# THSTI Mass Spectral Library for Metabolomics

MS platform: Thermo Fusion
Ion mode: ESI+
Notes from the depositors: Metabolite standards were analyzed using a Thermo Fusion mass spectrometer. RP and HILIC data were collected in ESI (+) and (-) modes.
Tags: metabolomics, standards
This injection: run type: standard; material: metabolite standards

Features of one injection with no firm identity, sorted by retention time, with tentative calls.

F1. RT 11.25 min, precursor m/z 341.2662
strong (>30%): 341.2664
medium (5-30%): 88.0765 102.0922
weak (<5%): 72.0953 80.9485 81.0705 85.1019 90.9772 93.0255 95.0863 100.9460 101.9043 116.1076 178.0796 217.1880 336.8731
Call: Fragments with one fitting formula: 116.1076 C6H14NO+, 95.0863 C7H11+, 85.1019 C6H13+, 81.0705 C6H9+.

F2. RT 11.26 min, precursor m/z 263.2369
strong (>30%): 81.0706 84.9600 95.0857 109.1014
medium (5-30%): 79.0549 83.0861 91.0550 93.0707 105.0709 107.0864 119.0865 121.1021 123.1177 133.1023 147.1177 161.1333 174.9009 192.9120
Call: C18H31O+; most likely C18H30O as [M+H]+. No structure assigned.
Fragment ions: 79.0549: C6H7+; 81.0706: C6H9+; 83.0861: C6H11+; 91.0550: C7H7+; 93.0707: C7H9+; 95.0857: C7H11+; 105.0709: C8H9+; 107.0864: C8H11+; 109.1014: C8H13+; 119.0865: C9H11+; 121.1021: C9H13+; 123.1177: C9H15+; 133.1023: C10H13+; 147.1177: C11H15+; 161.1333: C12H17+

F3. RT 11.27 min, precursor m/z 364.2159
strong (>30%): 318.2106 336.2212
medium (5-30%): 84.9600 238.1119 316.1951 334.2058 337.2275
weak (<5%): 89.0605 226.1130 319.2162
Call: Precursor loses CO to 336.2212, CH2O to 334.2058, CH2O2 to 318.2106. Candidate ion formulas, none certain: C17H34NO5S+ 0.42.

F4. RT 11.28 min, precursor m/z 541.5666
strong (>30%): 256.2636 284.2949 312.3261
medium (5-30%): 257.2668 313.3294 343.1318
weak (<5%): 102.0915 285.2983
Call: Candidate ion formulas, none certain: C34H73N2O2+ 0.77. Top candidate: [M+H]+ of C34H72N2O2. If C34H73N2O2+: peaks explained: 312.3261 C20H42NO+, 284.2949 C18H38NO+, 256.2636 C16H34NO+.

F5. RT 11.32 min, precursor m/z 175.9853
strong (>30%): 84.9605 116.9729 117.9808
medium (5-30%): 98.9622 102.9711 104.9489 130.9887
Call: Reads as inorganic or metal-containing ion.

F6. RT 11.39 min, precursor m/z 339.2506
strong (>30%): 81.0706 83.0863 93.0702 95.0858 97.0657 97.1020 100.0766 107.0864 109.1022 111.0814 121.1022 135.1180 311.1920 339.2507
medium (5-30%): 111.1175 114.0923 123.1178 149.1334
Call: Fragments with one fitting formula: 111.1175 C8H15+, 95.0858 C7H11+, 93.0702 C7H9+, 83.0863 C6H11+, 81.0706 C6H9+.

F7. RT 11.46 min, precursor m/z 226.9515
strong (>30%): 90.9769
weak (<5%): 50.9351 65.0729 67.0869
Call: Reads as inorganic or metal-containing ion.

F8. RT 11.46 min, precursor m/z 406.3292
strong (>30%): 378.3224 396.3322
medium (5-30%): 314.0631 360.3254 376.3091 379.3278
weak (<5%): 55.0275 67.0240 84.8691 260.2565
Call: Tentative composition C23H45NNaO3+. Another ion of the same compound would help confirm this. Much of the strong signal is not assigned to this ion.
